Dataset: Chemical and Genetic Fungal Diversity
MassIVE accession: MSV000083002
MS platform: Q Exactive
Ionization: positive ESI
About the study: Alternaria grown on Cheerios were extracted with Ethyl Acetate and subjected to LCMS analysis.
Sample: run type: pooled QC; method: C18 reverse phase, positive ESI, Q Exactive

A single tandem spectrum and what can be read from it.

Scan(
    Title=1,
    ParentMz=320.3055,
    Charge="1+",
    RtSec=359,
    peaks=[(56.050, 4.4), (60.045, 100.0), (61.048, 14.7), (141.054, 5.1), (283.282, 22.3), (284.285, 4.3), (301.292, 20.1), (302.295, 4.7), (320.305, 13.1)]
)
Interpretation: Small ions: 60.045 C2H6NO+. Formula: undetermined. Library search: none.
